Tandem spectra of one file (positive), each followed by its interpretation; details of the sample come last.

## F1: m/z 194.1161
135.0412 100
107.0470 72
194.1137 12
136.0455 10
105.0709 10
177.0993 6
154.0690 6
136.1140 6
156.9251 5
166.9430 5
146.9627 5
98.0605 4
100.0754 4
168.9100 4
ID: Tentative composition C11H16NO2+. This scan alone may not settle the call. Some main peaks are unassigned, so the spectrum may be mixed. Observed at 75 s.

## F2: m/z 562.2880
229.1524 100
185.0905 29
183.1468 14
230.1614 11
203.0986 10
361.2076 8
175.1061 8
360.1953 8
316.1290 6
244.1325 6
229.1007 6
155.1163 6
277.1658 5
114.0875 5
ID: C24H44N5O8S+; most likely C24H43N5O8S as [M+H]+. No structure assigned. This scan alone may not settle the call. Confidence 0.85. Observed at 262 s.
Assigned peaks: 361.2076: C15H29N4O6+ | 277.1658: C14H21N4O2+ | 244.1325: C15H18NO2+ | 230.1614: C9H20N5O2+ | 185.0905: C8H13N2O3+

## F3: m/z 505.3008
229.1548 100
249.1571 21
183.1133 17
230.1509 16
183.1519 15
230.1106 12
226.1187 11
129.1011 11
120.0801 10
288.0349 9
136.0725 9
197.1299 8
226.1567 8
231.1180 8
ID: [M+H]+ of C26H40N4O6; a weak lead is CCC(C)C(NC(=O)C1CCCN1C(=O)C(NC(=O)C(N)Cc1ccc(O)cc1)C(C)CC)C(=O)O or something close to it. This scan alone may not settle the call. Confidence 0.52. Observed at 279 s.
Possible structures for C26H40N4O6 [M+H]+ (probability): CCC(C)C(NC(=O)C1CCCN1C(=O)C(NC(=O)C(N)Cc1ccc(O)cc1)C(C)CC)C(=O)O, p=0.34 | CCC(C)C(NC(=O)C1CCCN1C(=O)C(CC(C)C)NC(=O)C(N)Cc1ccc(O)cc1)C(=O)O (in silico), p=0.03 | not listed, p=0.63
Assigned peaks: 229.1548: C11H21N2O3+ | 226.1187: C10H16N3O3+ | 183.1133: C9H15N2O2+ | 129.1011: C6H13N2O+ | 120.0801: C8H10N+

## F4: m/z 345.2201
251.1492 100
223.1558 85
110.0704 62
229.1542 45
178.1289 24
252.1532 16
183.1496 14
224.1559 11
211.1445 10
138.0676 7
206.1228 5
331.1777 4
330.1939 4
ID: Likely magnesium adduct ion: MgC13H34N2O5Na+. Confidence 0.51. Observed at 281 s.

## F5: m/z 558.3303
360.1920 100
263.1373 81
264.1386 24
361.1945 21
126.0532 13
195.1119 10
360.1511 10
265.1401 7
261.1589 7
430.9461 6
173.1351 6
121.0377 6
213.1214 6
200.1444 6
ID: [M+H]+ of C29H43N5O6; a weak lead is CC(C)C(N)C(=O)NC(C(=O)N1CCCC1C(=O)N1CCCC1C(=O)NC(Cc1ccccc1)C(=O)O)C(C)C or something close to it. Confidence 0.64. Observed at 282 s.
Possible structures for C29H43N5O6 [M+H]+ (probability): CC(C)C(N)C(=O)NC(C(=O)N1CCCC1C(=O)N1CCCC1C(=O)NC(Cc1ccccc1)C(=O)O)C(C)C, p=0.64 | not listed, p=0.36
Assigned peaks: 263.1373: C14H19N2O3+ | 261.1589: C15H21N2O2+ | 195.1119: C10H15N2O2+ | 126.0532: C4H6N4O+•

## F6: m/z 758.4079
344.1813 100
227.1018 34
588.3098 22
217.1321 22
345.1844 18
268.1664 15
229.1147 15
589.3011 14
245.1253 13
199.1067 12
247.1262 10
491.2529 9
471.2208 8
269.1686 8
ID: C37H56N7O10+; most likely C37H55N7O10 as [M+H]+. No structure assigned. Class: Carboxylic acids and derivatives. Confidence 0.86. Observed at 284 s.
Possible structures for C37H55N7O10 [M+H]+ (probability): CC(NC(=O)C(N)C(C)C)C(=O)N1CCCC1C(=O)NC(Cc1ccccc1)C(=O)N1CCCC1C(=O)NC(CCC(=O)O)C(=O)NC(C(=O)O)C(C)C (in silico), p=0.22 | not listed, p=0.78
Assigned peaks: 588.3098: C28H42N7O7+ loss of C9H14O3 | 491.2529: C29H35N2O5+ | 229.1147: C5H17N4O6+ | 217.1321: C13H17N2O+ | 199.1067: C9H15N2O3+

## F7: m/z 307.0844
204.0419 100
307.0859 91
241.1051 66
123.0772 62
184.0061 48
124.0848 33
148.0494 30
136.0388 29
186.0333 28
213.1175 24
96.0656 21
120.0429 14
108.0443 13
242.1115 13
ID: Likely Cc1cc(C)nc(NS(=O)(=O)c2ccc(NC=O)cc2)n1 (C13H14N4O3S, [M+H]+). Class: Benzene and substituted derivatives. Confidence 0.71. Observed at 288 s.
Possible structures for C13H14N4O3S [M+H]+ (probability): Cc1cc(C)nc(NS(=O)(=O)c2ccc(NC=O)cc2)n1, p=0.71 | not listed, p=0.29
Assigned peaks: 307.0859: precursor | 186.0333: C6H8N3O2S+ (*S(=O)(=O)Nc1nc(C)cc(C)n1) | 184.0061: C7H6NO3S+ (*S(=O)(=O)c1ccc(NC=O)cc1) | 148.0494: C7H6N3O+ loss of C6H9NO2S | 136.0388: C7H6NO2+ loss of C6H9N3OS | 120.0429: C5H4N4+• | 108.0443: C6H6NO+ loss of C7H9N3O2S

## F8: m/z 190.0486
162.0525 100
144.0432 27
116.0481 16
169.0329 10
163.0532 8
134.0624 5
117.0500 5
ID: Mass differences fit CO to 162.0525, CH2O2 to 144.0432, C2H2O3 to 116.0481. Observed at 295 s.

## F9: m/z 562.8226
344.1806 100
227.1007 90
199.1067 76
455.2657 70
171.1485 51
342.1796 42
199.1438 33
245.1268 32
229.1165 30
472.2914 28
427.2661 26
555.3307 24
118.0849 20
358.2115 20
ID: Small ions: 118.0849 C5H12NO2+. Observed at 302 s.

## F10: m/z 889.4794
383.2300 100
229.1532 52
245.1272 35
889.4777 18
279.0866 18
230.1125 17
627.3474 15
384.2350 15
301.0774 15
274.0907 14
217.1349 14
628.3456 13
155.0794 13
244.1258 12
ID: Tentative composition C46H65N8O10+. Confidence 0.82. Observed at 306 s.
Possible structures for C46H64N8O10 [M+H]+ (probability): CCC(C)C(NC(=O)C1CCCN1C(=O)CNC(=O)C1CCCN1C(=O)C(Cc1ccccc1)NC(=O)C1CCCN1C(=O)C(Cc1ccc(O)cc1)NC(=O)C(N)C(C)C)C(=O)O, p=0.08 | Nostophycin, CCC(C)C1NC(=O)C(Cc2ccccc2)NC(=O)C2CCCN2C(=O)CNC(=O)C(CCC(N)=O)NC(=O)C(O)C(CC(O)CCCc2ccccc2)NC(=O)C2CCCN2C1=O, p=0.04 | not listed, p=0.88
Assigned peaks: 889.4777: precursor | 274.0907: C11H16NO7+ | 245.1272: C14H17N2O2+ | 244.1258: C5H18N5O6+ | 230.1125: C9H16N3O4+ | 229.1532: C11H21N2O3+ | 155.0794: C5H9N5O+•

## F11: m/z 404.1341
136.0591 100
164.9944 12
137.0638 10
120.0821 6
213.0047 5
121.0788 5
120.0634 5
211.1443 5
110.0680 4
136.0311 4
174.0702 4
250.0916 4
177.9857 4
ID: Tentative composition C14H23N5O7P+. This scan alone may not settle the call. Confidence 0.57. Observed at 317 s.
Possible structures for C14H22N5O7P [M+H]+ (probability): B-Factor, CCCCOP(=O)(O)OC1C(CO)OC(n2cnc3c(N)ncnc32)C1O, p=0.14 | not listed, p=0.86
Assigned peaks: 213.0047: C7H6N2O4P+ loss of C7H17N3O3 | 211.1443: C11H19N2O2+ loss of C3H4N3O5P | 164.9944: C4H6O5P+ | 136.0591: C4H10NO4+

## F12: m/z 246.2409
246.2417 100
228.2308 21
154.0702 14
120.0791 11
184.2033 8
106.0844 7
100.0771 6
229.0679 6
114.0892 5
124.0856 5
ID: Composition C14H32NO2+; not identified further. This scan alone may not settle the call. Observed at 337 s.

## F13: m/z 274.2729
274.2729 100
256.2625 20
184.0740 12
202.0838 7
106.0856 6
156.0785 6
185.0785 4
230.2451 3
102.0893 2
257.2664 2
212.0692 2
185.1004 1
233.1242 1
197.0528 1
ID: Mass differences fit H2O to 256.2625. Small ions: 106.0856 C4H12NO2+. Observed at 369 s.

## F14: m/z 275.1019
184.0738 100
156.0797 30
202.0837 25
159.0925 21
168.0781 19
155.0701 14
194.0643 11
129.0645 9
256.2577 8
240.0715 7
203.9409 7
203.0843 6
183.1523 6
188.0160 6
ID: Small ions: 156.0797 C11H10N+, 155.0701 C8H11O3+. Observed at 384 s.

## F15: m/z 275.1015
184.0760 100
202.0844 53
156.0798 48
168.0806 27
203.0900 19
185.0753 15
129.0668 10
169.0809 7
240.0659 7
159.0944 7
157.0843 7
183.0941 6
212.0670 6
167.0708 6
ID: Ranked ion formulas (unconfirmed): C14H15N2O4+ 0.97. If right, neutral C14H14N2O4, [M+H]+. Under C14H15N2O4+: assigned ions: 240.0659 C14H10NO3+, 202.0844 C12H12NO2+, 184.0760 C12H10NO+, 168.0806 C12H10N+, 156.0798 C11H10N+. Observed at 456 s.

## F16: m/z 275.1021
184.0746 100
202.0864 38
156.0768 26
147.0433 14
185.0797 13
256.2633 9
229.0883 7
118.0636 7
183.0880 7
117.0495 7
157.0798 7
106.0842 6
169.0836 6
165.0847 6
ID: Ranked ion formulas (unconfirmed): C14H15N2O4+ 0.86. If right, neutral C14H14N2O4, [M+H]+. Under C14H15N2O4+: fragments: 202.0864 C12H12NO2+, 184.0746 C12H10NO+, 147.0433 C9H7O2+. Observed at 486 s.

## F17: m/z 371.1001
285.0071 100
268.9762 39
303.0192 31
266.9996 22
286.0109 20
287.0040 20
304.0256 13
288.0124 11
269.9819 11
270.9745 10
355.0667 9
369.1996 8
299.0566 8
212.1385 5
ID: Likely siloxane background ion. Confidence 0.95. Observed at 533 s.

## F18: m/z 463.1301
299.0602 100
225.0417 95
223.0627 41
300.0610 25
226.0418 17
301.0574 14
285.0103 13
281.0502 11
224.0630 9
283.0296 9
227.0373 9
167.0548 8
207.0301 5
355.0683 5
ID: No annotation. Observed at 548 s.

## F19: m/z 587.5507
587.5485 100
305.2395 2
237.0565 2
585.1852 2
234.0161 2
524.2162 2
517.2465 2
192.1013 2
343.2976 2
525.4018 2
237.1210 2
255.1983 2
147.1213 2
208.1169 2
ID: Composition C36H72N2NaO2+; not identified further. This ion alone may not settle the call. Observed at 567 s.

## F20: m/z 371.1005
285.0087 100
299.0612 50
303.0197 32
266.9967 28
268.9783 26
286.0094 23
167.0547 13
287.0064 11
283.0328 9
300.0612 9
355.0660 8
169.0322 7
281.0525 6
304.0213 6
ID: Likely siloxane background ion. Confidence 0.95. Observed at 577 s.

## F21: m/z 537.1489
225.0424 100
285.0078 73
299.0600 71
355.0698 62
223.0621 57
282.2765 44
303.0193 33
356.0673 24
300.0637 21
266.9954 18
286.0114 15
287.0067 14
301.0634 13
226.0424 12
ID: Likely siloxane background ion. Confidence 0.95. Observed at 579 s.

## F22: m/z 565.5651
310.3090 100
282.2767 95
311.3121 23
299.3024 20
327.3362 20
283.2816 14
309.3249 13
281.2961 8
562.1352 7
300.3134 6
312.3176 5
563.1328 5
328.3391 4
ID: Likely N-[2-(hexadecanoylamino)ethyl]octadecanamide, CCCCCCCCCCCCCCCCCC(=O)NCCNC(=O)CCCCCCCCCCCCCCC or a close isomer (C36H72N2O2, [M+H]+). Class: Fatty Acyls. This scan alone may not settle the call. Confidence 0.73. Observed at 579 s.
Possible structures for C36H72N2O2 [M+H]+ (probability): N-[2-(hexadecanoylamino)ethyl]octadecanamide, CCCCCCCCCCCCCCCCCC(=O)NCCNC(=O)CCCCCCCCCCCCCCC, p=0.73 | not listed, p=0.27
Assigned peaks: 327.3362: C20H43N2O+ | 310.3090: C20H40NO+ | 309.3249: C20H41N2+ | 282.2767: C18H36NO+

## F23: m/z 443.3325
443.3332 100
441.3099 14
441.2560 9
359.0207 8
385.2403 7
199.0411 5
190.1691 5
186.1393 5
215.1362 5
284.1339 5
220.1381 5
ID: Tentative composition C23H48NaO6+. This ion alone may not settle the call. Observed at 582 s.

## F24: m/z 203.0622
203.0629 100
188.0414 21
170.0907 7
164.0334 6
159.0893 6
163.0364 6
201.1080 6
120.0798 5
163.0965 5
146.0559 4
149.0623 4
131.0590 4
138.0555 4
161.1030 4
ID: Tentative composition C11H11N2S+. The call may need more than this one scan. Observed at 585 s.

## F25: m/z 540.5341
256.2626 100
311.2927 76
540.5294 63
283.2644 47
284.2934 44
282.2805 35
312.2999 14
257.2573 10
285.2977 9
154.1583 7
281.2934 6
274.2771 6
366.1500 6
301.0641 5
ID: Tentative composition C34H70NO3+. This scan alone may not settle the call. Confidence 0.87. Observed at 587 s.
Assigned peaks: 540.5294: precursor | 311.2927: C20H39O2+ | 284.2934: C18H38NO+ | 256.2626: C16H34NO+ | 154.1583: C10H20N+

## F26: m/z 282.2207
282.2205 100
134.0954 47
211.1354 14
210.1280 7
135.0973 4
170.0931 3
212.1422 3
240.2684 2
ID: C20H28N+; most likely C20H27N as [M+H]+. No structure assigned. This scan alone may not settle the call. Confidence 0.92. Observed at 589 s.
Possible structures for C20H27N [M+H]+ (probability): N-phenyl-4-(2,4,4-trimethylpentan-2-yl)aniline, CC(C)(C)CC(C)(C)c1ccc(Nc2ccccc2)cc1, p=0.29 | DBDPA, CC(C)(C)c1ccc(Nc2ccc(C(C)(C)C)cc2)cc1, p=0.03 | not listed, p=0.68
Assigned peaks: 282.2205: precursor | 212.1422: C15H18N+ loss of C5H10 | 211.1354: C15H17N+• | 210.1280: C15H16N+ loss of C5H12 | 134.0954: C9H12N+ loss of C11H16

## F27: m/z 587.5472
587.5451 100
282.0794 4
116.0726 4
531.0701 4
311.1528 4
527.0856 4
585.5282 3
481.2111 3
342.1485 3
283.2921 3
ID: Composition C36H72N2NaO2+; not identified further. This ion alone may not settle the call. Observed at 597 s.

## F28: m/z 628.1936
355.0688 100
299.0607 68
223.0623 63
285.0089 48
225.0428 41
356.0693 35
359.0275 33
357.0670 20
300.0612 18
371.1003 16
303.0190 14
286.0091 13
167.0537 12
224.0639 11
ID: Likely siloxane background ion. Confidence 0.95. Observed at 605 s.

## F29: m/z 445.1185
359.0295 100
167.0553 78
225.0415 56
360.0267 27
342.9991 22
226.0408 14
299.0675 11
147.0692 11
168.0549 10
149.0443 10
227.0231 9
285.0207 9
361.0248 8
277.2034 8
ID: Likely siloxane background ion. Confidence 0.95. Observed at 606 s.

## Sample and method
MS platform: maXis
Run type: blank
Method: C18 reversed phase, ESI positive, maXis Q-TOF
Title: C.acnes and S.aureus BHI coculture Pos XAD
